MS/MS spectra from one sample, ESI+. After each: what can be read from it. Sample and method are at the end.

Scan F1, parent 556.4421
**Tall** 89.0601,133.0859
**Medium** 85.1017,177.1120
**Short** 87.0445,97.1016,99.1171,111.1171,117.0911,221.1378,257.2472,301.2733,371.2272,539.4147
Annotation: [M+NH4]+ of C28H58O9; a weak lead is Octaethylene glycol monododecyl ether, CCCCCCCCCCCCOCCOCCOCCOCCOCCOCCOCCOCCO or something close to it. (p = 0.58). Observed at 7.0 min.
Possible structures for C28H58O9 [M+NH4]+ (probability): 0.58 Octaethylene glycol monododecyl ether, CCCCCCCCCCCCOCCOCCOCCOCCOCCOCCOCCOCCO; 0.42 none of these
Peak assignments: 539.4147: C28H59O9+ (loss of NH3); 371.2272: C16H35O9+; 301.2733: C18H37O3+; 257.2472: C16H33O2+; 177.1120: C8H17O4+; 133.0859: C6H13O3+; 117.0911: C6H13O2+; 89.0601: C4H9O2+; 87.0445: C4H7O2+; 85.1017: C6H13+

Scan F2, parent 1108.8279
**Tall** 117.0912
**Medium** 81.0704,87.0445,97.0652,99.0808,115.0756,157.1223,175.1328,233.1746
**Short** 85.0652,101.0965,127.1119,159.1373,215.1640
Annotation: By mass alone: 157.1223 C9H17O2+, 117.0912 C6H13O2+, 115.0756 C6H11O2+, 101.0965 C6H13O+, 99.0808 C6H11O+, 97.0652 C6H9O+, 87.0445 C4H7O2+, 85.0652 C5H9O+, 81.0704 C6H9+. No confident formula. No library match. Observed at 7.1 min.

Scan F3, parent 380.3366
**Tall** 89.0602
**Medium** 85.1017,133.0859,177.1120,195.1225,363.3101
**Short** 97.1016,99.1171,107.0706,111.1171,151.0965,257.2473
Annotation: Likely 3,6,9,12-Tetraoxatetracosan-1-ol, CCCCCCCCCCCCOCCOCCOCCOCCO or a close isomer (C20H42O5, [M+NH4]+). Likely class: Organooxygen compounds. (p = 0.73). Observed at 7.1 min.
Possible structures for C20H42O5 [M+NH4]+ (probability): 0.73 3,6,9,12-Tetraoxatetracosan-1-ol, CCCCCCCCCCCCOCCOCCOCCOCCO; 0.06 2-[2-[2-[2-(3-methylundecoxy)ethoxy]ethoxy]ethoxy]ethanol, CCCCCCCCC(C)CCOCCOCCOCCOCCO; 0.21 none of these
Peak assignments: 363.3101: C20H43O5+ (loss of NH3); 195.1225: C8H19O5+; 151.0965: C6H15O4+; 107.0706: C4H11O3+; 85.1017: C6H13+

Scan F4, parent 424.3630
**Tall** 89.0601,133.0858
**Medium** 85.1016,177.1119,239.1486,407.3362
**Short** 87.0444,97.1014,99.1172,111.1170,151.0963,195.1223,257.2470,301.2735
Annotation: [M+NH4]+ of C22H46O6; a weak lead is Laureth-5, CCCCCCCCCCCCOCCOCCOCCOCCOCCO or something close to it. (p = 0.68). Observed at 7.1 min.
Possible structures for C22H46O6 [M+NH4]+ (probability): 0.68 Laureth-5, CCCCCCCCCCCCOCCOCCOCCOCCOCCO; 0.32 none of these
Peak assignments: 407.3362: C22H47O6+ (loss of NH3); 239.1486: C10H23O6+; 151.0963: C6H15O4+; 85.1016: C6H13+

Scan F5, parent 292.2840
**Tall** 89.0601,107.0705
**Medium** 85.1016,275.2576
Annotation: [M+NH4]+ of C16H34O3; a weak lead is 2-(2-dodecoxyethoxy)ethanol, CCCCCCCCCCCCOCCOCCO or something close to it. Likely class: Organooxygen compounds. (p = 0.54). Observed at 7.1 min.
Possible structures for C16H34O3 [M+NH4]+ (probability): 0.54 2-(2-dodecoxyethoxy)ethanol, CCCCCCCCCCCCOCCOCCO; 0.04 2-[2-(10-methylundecoxy)ethoxy]ethanol, CC(C)CCCCCCCCCOCCOCCO; 0.03 2-[2-(9-methylundecoxy)ethoxy]ethanol, CCC(C)CCCCCCCCOCCOCCO; 0.39 none of these
Peak assignments: 275.2576: C16H35O3+ (loss of NH3); 107.0705: C4H11O3+; 85.1016: C6H13+

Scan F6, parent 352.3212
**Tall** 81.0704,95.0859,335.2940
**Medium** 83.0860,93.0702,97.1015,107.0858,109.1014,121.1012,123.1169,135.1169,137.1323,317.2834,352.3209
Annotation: Tentatively the lipid FA 22:3 (C22H38O2, [M+NH4]+). (p = 0.55). Observed at 7.1 min.
Peak assignments: 352.3209: C22H42NO2+ precursor; 335.2940: C22H39O2+ (loss of NH3); 317.2834: C22H37O+ (loss of H2O + NH3); 137.1323: C10H17+; 135.1169: C10H15+; 123.1169: C9H15+; 121.1012: C9H13+; 109.1014: C8H13+; 107.0858: C8H11+; 97.1015: C7H13+; 95.0859: C7H11+; 93.0702: C7H9+; 83.0860: C6H11+; 81.0704: C6H9+

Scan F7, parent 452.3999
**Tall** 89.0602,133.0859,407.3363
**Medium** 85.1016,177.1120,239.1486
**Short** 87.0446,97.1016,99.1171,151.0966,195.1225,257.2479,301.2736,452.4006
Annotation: By mass alone: 133.0859 C6H13O3+, 89.0602 C4H9O2+, 87.0446 C4H7O2+, 85.1016 C6H13+. Possible markers: 133.0859 (polyethylene glycol unit), 89.0602 (polyethylene glycol unit). No confident formula. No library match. Observed at 7.1 min.

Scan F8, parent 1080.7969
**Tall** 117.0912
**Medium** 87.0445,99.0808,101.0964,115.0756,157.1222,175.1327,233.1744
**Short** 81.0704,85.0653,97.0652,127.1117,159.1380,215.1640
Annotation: Tentatively CC(O)COC(C)COC(C)COC(C)COC(C)COC(C)COC(C)COC(C)COC(C)COC(C)COC(C)COC(C)COC(C)COC(C)COC(C)COC(C)COC(C)COC(C)CO (C54H110O19, [M+NH4]+). (p = 0.64). Observed at 7.1 min.
Possible structures for C54H110O19 [M+NH4]+ (probability): 0.64 CC(O)COC(C)COC(C)COC(C)COC(C)COC(C)COC(C)COC(C)COC(C)COC(C)COC(C)COC(C)COC(C)COC(C)COC(C)COC(C)COC(C)COC(C)CO; 0.36 none of these
Peak assignments: 233.1744: C12H25O4+; 215.1640: C12H23O3+; 175.1327: C9H19O3+; 159.1380: C9H19O2+; 157.1222: C9H17O2+; 127.1117: C8H15O+; 117.0912: C6H13O2+; 115.0756: C6H11O2+; 101.0964: C6H13O+; 99.0808: C6H11O+; 97.0652: C6H9O+; 87.0445: C4H7O2+; 85.0653: C5H9O+; 81.0704: C6H9+

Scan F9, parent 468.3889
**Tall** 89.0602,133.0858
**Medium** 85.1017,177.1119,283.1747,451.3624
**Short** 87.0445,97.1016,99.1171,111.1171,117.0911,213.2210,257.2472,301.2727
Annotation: Ion C24H54NO7+, likely [M+NH4]+ of C24H50O7; structure open. Likely class: Organooxygen compounds. (p = 0.82). Observed at 7.1 min.
Possible structures for C24H50O7 [M+NH4]+ (probability): 0.38 Hexaethylene glycol monododecyl ether, CCCCCCCCCCCCOCCOCCOCCOCCOCCOCCO; 0.05 CCCCCCCCCCC(C)OCCOCCOCCOCCOCCOCCO (in silico); 0.57 none of these
Peak assignments: 451.3624: C24H51O7+ (loss of NH3); 283.1747: C12H27O7+; 257.2472: C16H33O2+; 87.0445: C4H7O2+; 85.1017: C6H13+

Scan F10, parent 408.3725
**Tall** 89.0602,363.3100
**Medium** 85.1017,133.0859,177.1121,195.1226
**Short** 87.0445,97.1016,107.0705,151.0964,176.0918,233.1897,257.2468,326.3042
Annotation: By mass alone: 133.0859 C6H13O3+, 107.0705 C4H11O3+, 89.0602 C4H9O2+, 87.0445 C4H7O2+, 85.1017 C6H13+. Possible markers: 133.0859 (polyethylene glycol unit), 89.0602 (polyethylene glycol unit). No confident formula. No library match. Observed at 7.2 min.

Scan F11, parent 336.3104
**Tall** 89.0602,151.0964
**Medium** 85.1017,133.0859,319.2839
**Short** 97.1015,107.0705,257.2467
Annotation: [M+NH4]+ of C18H38O4; a weak lead is Triethylene Glycol Monododecyl Ether, CCCCCCCCCCCCOCCOCCOCCO or something close to it. (p = 0.64). Observed at 7.2 min.
Possible structures for C18H38O4 [M+NH4]+ (probability): 0.64 Triethylene Glycol Monododecyl Ether, CCCCCCCCCCCCOCCOCCOCCO; 0.06 2-[2-[2-(10-methylundecoxy)ethoxy]ethoxy]ethanol, CC(C)CCCCCCCCCOCCOCCOCCO; 0.05 2-[2-[2-(3-methylundecoxy)ethoxy]ethoxy]ethanol, CCCCCCCCC(C)CCOCCOCCOCCO; 0.04 2-[2-[2-(9-methylundecoxy)ethoxy]ethoxy]ethanol, CCC(C)CCCCCCCCOCCOCCOCCO; 0.03 2-[2-[2-(5-methylundecoxy)ethoxy]ethoxy]ethanol, CCCCCCC(C)CCCCOCCOCCOCCO; 0.18 none of these
Peak assignments: 319.2839: C18H39O4+ (loss of NH3); 151.0964: C6H15O4+; 107.0705: C4H11O3+; 85.1017: C6H13+

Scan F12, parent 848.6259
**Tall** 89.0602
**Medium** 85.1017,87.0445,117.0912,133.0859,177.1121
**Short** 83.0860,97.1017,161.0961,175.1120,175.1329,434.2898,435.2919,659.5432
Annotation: Ion C42H90NO15+, likely [M+NH4]+ of C42H86O15; structure open. (p = 0.77). Observed at 7.2 min.
Possible structures for C42H86O15 [M+NH4]+ (probability): 0.47 CCCCCCCCCCCCCCOCCOCCOCCOCCOCCOCCOCCOCCOCCOCCOCCOCCOCCOCCO; 0.53 none of these
Peak assignments: 434.2898: C25H40NO5+; 177.1121: C8H17O4+; 175.1329: C9H19O3+; 175.1120: C12H15O+; 161.0961: C11H13O+; 133.0859: C6H13O3+; 117.0912: C6H13O2+; 97.1017: C7H13+; 89.0602: C4H9O2+; 87.0445: C4H7O2+; 85.1017: C6H13+; 83.0860: C6H11+

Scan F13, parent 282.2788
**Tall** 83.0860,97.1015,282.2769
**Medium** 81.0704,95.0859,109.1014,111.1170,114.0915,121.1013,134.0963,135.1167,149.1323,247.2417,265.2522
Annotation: Tentatively the lipid FA 18:1 amide (C18H35NO, [M+H]+). (p = 0.52). Observed at 7.2 min.
Peak assignments: 282.2769: C18H36NO+ precursor; 265.2522: C18H33O+ (loss of NH3); 247.2417: C18H31+ (loss of H2O + NH3); 149.1323: C11H17+; 135.1167: C10H15+; 121.1013: C9H13+; 114.0915: C6H12NO+; 111.1170: C8H15+; 109.1014: C8H13+; 97.1015: C7H13+; 95.0859: C7H11+; 83.0860: C6H11+; 81.0704: C6H9+

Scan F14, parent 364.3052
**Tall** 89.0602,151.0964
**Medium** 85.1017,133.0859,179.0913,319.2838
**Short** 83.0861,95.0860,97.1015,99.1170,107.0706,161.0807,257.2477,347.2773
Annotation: [M+NH4]+ of C19H38O5; a weak lead is 2-[2-(2-dodecoxyethoxy)ethoxy]ethyl formate, CCCCCCCCCCCCOCCOCCOCCOC=O or something close to it. (p = 0.60). Observed at 7.2 min.
Possible structures for C19H38O5 [M+NH4]+ (probability): 0.60 2-[2-(2-dodecoxyethoxy)ethoxy]ethyl formate, CCCCCCCCCCCCOCCOCCOCCOC=O; 0.40 none of these
Peak assignments: 319.2838: C18H39O4+ (loss of CH3NO); 179.0913: C7H15O5+; 161.0807: C7H13O4+; 151.0964: C6H15O4+; 107.0706: C4H11O3+; 97.1015: C7H13+; 85.1017: C6H13+

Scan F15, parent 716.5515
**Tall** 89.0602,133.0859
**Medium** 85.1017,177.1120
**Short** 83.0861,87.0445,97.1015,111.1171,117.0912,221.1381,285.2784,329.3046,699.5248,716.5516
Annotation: [M+NH4]+ of C36H74O12; a weak lead is CCCCCCCCCCCCCCOCCOCCOCCOCCOCCOCCOCCOCCOCCOCCOCCO or something close to it. (p = 0.69). Observed at 7.2 min.
Possible structures for C36H74O12 [M+NH4]+ (probability): 0.69 CCCCCCCCCCCCCCOCCOCCOCCOCCOCCOCCOCCOCCOCCOCCOCCO; 0.31 none of these
Peak assignments: 716.5516: C36H78NO12+ precursor; 699.5248: C36H75O12+ (loss of NH3); 285.2784: C18H37O2+; 177.1120: C8H17O4+; 133.0859: C6H13O3+; 117.0912: C6H13O2+; 97.1015: C7H13+; 89.0602: C4H9O2+; 87.0445: C4H7O2+; 85.1017: C6H13+; 83.0861: C6H11+

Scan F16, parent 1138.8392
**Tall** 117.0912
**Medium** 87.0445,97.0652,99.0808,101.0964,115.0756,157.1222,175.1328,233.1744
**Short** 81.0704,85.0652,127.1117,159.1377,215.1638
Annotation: Tentatively CC(O)COC(C)COC(C)COC(C)COC(C)COC(C)COC(C)COC(C)COC(C)COC(C)COC(C)COC(C)COC(C)COC(C)COC(C)COC(C)COC(C)COC(C)COC(C)CO (C57H116O20, [M+NH4]+). (p = 0.61). Observed at 7.2 min.
Possible structures for C57H116O20 [M+NH4]+ (probability): 0.61 CC(O)COC(C)COC(C)COC(C)COC(C)COC(C)COC(C)COC(C)COC(C)COC(C)COC(C)COC(C)COC(C)COC(C)COC(C)COC(C)COC(C)COC(C)COC(C)CO; 0.39 none of these
Peak assignments: 233.1744: C12H25O4+; 215.1638: C12H23O3+; 175.1328: C9H19O3+; 159.1377: C9H19O2+; 157.1222: C9H17O2+; 127.1117: C8H15O+; 117.0912: C6H13O2+; 115.0756: C6H11O2+; 101.0964: C6H13O+; 99.0808: C6H11O+; 97.0652: C6H9O+; 87.0445: C4H7O2+; 85.0652: C5H9O+; 81.0704: C6H9+

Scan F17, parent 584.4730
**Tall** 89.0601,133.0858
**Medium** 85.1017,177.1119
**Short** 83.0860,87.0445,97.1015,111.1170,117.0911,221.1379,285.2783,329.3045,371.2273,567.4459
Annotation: [M+NH4]+ of C30H62O9; a weak lead is CCCCCCCCCCCCCCOCCOCCOCCOCCOCCOCCOCCOCCO or something close to it. (p = 0.65). Observed at 7.3 min.
Possible structures for C30H62O9 [M+NH4]+ (probability): 0.65 CCCCCCCCCCCCCCOCCOCCOCCOCCOCCOCCOCCOCCO; 0.35 none of these
Peak assignments: 567.4459: C30H63O9+ (loss of NH3); 371.2273: C16H35O9+; 285.2783: C18H37O2+; 177.1119: C8H17O4+; 133.0858: C6H13O3+; 117.0911: C6H13O2+; 97.1015: C7H13+; 89.0601: C4H9O2+; 87.0445: C4H7O2+; 85.1017: C6H13+

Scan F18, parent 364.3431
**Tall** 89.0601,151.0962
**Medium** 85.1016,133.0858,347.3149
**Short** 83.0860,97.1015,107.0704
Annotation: [M+NH4]+ of C20H42O4; a weak lead is 2-[2-(2-tetradecoxyethoxy)ethoxy]ethanol, CCCCCCCCCCCCCCOCCOCCOCCO or something close to it. (p = 0.61). Observed at 7.3 min.
Possible structures for C20H42O4 [M+NH4]+ (probability): 0.61 2-[2-(2-tetradecoxyethoxy)ethoxy]ethanol, CCCCCCCCCCCCCCOCCOCCOCCO; 0.39 none of these
Peak assignments: 347.3149: C20H43O4+ (loss of NH3); 151.0962: C6H15O4+; 107.0704: C4H11O3+; 85.1016: C6H13+

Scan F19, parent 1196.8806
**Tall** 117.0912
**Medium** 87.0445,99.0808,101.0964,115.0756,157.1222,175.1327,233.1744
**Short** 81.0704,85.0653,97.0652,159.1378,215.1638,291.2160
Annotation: Tentatively CC(O)COC(C)COC(C)COC(C)COC(C)COC(C)COC(C)COC(C)COC(C)COC(C)COC(C)COC(C)COC(C)COC(C)COC(C)COC(C)COC(C)COC(C)COC(C)COC(C)CO (C60H122O21, [M+NH4]+). (p = 0.66). Observed at 7.3 min.
Possible structures for C60H122O21 [M+NH4]+ (probability): 0.66 CC(O)COC(C)COC(C)COC(C)COC(C)COC(C)COC(C)COC(C)COC(C)COC(C)COC(C)COC(C)COC(C)COC(C)COC(C)COC(C)COC(C)COC(C)COC(C)COC(C)CO; 0.34 none of these
Peak assignments: 233.1744: C12H25O4+; 175.1327: C9H19O3+; 159.1378: C9H19O2+; 157.1222: C9H17O2+; 117.0912: C6H13O2+; 115.0756: C6H11O2+; 101.0964: C6H13O+; 99.0808: C6H11O+; 97.0652: C6H9O+; 87.0445: C4H7O2+; 81.0704: C6H9+

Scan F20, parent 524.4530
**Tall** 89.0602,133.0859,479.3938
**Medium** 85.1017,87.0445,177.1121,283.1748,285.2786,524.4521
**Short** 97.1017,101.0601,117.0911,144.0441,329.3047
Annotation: [M+NH4]+ of C28H58O7; a weak lead is CCCCCCCCCCCCCCCCOCCOCCOCCOCCOCCOCCO or something close to it. (p = 0.50). Observed at 7.3 min.
Possible structures for C28H58O7 [M+NH4]+ (probability): 0.50 CCCCCCCCCCCCCCCCOCCOCCOCCOCCOCCOCCO; 0.50 none of these
Peak assignments: 524.4521: C28H62NO7+ precursor; 479.3938: C26H55O7+ (loss of C2H7N); 285.2786: C18H37O2+; 283.1748: C12H27O7+; 117.0911: C6H13O2+; 87.0445: C4H7O2+; 85.1017: C6H13+

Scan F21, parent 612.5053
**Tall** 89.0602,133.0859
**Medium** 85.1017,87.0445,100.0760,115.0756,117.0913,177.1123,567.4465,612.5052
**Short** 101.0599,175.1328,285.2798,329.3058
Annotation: By mass alone: 133.0859 C6H13O3+, 117.0913 C6H13O2+, 115.0756 C6H11O2+, 101.0599 C5H9O2+, 100.0760 C5H10NO+, 89.0602 C4H9O2+, 87.0445 C4H7O2+, 85.1017 C6H13+. Possible markers: 133.0859 (polyethylene glycol unit), 89.0602 (polyethylene glycol unit). No confident formula. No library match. Observed at 7.3 min.

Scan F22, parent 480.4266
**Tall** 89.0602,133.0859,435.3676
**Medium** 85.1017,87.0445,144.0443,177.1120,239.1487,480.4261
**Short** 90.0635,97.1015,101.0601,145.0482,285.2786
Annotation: [M+NH4]+ of C26H54O6; a weak lead is 2-[2-[2-[2-(2-hexadecoxyethoxy)ethoxy]ethoxy]ethoxy]ethanol, CCCCCCCCCCCCCCCCOCCOCCOCCOCCOCCO or something close to it. (p = 0.57). Observed at 7.3 min.
Possible structures for C26H54O6 [M+NH4]+ (probability): 0.57 2-[2-[2-[2-(2-hexadecoxyethoxy)ethoxy]ethoxy]ethoxy]ethanol, CCCCCCCCCCCCCCCCOCCOCCOCCOCCOCCO; 0.43 none of these
Peak assignments: 480.4261: C26H58NO6+ precursor; 435.3676: C24H51O6+ (loss of C2H7N); 239.1487: C10H23O6+; 101.0601: C5H9O2+; 97.1015: C7H13+; 87.0445: C4H7O2+; 85.1017: C6H13+

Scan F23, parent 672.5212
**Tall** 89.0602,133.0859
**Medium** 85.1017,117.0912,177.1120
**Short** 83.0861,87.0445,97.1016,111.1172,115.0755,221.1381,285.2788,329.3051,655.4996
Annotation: By mass alone: 133.0859 C6H13O3+, 117.0912 C6H13O2+, 115.0755 C6H11O2+, 89.0602 C4H9O2+, 87.0445 C4H7O2+, 85.1017 C6H13+. Possible markers: 133.0859 (polyethylene glycol unit), 89.0602 (polyethylene glycol unit). No confident formula. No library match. Observed at 7.3 min.

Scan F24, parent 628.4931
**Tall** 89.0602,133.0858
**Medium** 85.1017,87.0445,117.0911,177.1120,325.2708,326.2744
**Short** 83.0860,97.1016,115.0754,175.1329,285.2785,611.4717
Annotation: By mass alone: 133.0858 C6H13O3+, 117.0911 C6H13O2+, 115.0754 C6H11O2+, 97.1016 C7H13+, 89.0602 C4H9O2+, 87.0445 C4H7O2+, 85.1017 C6H13+. Possible markers: 133.0858 (polyethylene glycol unit), 89.0602 (polyethylene glycol unit). No confident formula. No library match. Observed at 7.3 min.

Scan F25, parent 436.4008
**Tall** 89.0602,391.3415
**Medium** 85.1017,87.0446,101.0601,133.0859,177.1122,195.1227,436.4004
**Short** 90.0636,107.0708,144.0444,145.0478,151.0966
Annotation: Ion C24H54NO5+, likely [M+NH4]+ of C24H50O5; structure open. (p = 0.81). Observed at 7.4 min.
Possible structures for C24H50O5 [M+NH4]+ (probability): 0.50 2-[2-[2-(2-hexadecoxyethoxy)ethoxy]ethoxy]ethanol, CCCCCCCCCCCCCCCCOCCOCCOCCOCCO; 0.50 none of these
Peak assignments: 436.4004: C24H54NO5+ precursor; 391.3415: C22H47O5+ (loss of C2H7N); 195.1227: C8H19O5+; 151.0966: C6H15O4+; 107.0708: C4H11O3+; 101.0601: C5H9O2+; 87.0446: C4H7O2+; 85.1017: C6H13+

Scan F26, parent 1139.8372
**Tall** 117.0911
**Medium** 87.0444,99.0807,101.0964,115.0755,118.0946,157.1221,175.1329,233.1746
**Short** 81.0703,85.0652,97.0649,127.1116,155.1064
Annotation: By mass alone: 157.1221 C9H17O2+, 127.1116 C8H15O+, 117.0911 C6H13O2+, 115.0755 C6H11O2+, 101.0964 C6H13O+, 99.0807 C6H11O+, 97.0649 C6H9O+, 87.0444 C4H7O2+, 85.0652 C5H9O+, 81.0703 C6H9+. No confident formula. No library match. Observed at 7.4 min.

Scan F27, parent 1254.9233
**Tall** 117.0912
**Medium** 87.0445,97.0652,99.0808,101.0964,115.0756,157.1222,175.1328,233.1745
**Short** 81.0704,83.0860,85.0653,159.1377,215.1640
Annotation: [M+NH4]+ of C63H128O22, probably CC(O)COC(C)COC(C)COC(C)COC(C)COC(C)COC(C)COC(C)COC(C)COC(C)COC(C)COC(C)COC(C)COC(C)COC(C)COC(C)COC(C)COC(C)COC(C)COC(C)COC(C)CO. (p = 0.76). Observed at 7.4 min.
Possible structures for C63H128O22 [M+NH4]+ (probability): 0.76 CC(O)COC(C)COC(C)COC(C)COC(C)COC(C)COC(C)COC(C)COC(C)COC(C)COC(C)COC(C)COC(C)COC(C)COC(C)COC(C)COC(C)COC(C)COC(C)COC(C)COC(C)CO; 0.24 none of these
Peak assignments: 233.1745: C12H25O4+; 215.1640: C12H23O3+; 175.1328: C9H19O3+; 159.1377: C9H19O2+; 157.1222: C9H17O2+; 117.0912: C6H13O2+; 115.0756: C6H11O2+; 101.0964: C6H13O+; 99.0808: C6H11O+; 97.0652: C6H9O+; 87.0445: C4H7O2+; 81.0704: C6H9+

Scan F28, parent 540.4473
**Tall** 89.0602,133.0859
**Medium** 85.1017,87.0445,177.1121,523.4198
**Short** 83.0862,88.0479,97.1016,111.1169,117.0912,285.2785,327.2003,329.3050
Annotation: [M+NH4]+ of C28H58O8; a weak lead is CCCCCCCCCCCCCCOCCOCCOCCOCCOCCOCCOCCO or something close to it. (p = 0.52). Observed at 7.5 min.
Possible structures for C28H58O8 [M+NH4]+ (probability): 0.52 CCCCCCCCCCCCCCOCCOCCOCCOCCOCCOCCOCCO; 0.48 none of these
Peak assignments: 523.4198: C28H59O8+ (loss of NH3); 285.2785: C18H37O2+; 117.0912: C6H13O2+; 97.1016: C7H13+; 87.0445: C4H7O2+; 85.1017: C6H13+

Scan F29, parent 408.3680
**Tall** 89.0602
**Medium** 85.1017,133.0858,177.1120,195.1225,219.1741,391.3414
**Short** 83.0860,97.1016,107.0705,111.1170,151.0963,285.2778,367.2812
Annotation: [M+NH4]+ of C22H46O5; a weak lead is 2-[2-[2-(2-tetradecoxyethoxy)ethoxy]ethoxy]ethanol, CCCCCCCCCCCCCCOCCOCCOCCOCCO or something close to it. Likely class: Organooxygen compounds. (p = 0.68). Observed at 7.5 min.
Possible structures for C22H46O5 [M+NH4]+ (probability): 0.68 2-[2-[2-(2-tetradecoxyethoxy)ethoxy]ethoxy]ethanol, CCCCCCCCCCCCCCOCCOCCOCCOCCO; 0.32 none of these
Peak assignments: 391.3414: C22H47O5+ (loss of NH3); 219.1741: C15H23O+; 195.1225: C8H19O5+; 151.0963: C6H15O4+; 107.0705: C4H11O3+; 97.1016: C7H13+; 85.1017: C6H13+

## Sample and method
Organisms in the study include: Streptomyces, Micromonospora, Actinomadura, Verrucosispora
Instrument: Q Exactive
Preparation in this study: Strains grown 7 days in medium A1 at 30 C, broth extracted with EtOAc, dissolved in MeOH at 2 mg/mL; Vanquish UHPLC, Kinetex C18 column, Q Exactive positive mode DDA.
Method: Q Exactive, C18, positive mode
Medium: medium A1
Strain: PTE-005
Material: bacterial culture crude extract
Extract: ethyl acetate
Time: 7 days
Data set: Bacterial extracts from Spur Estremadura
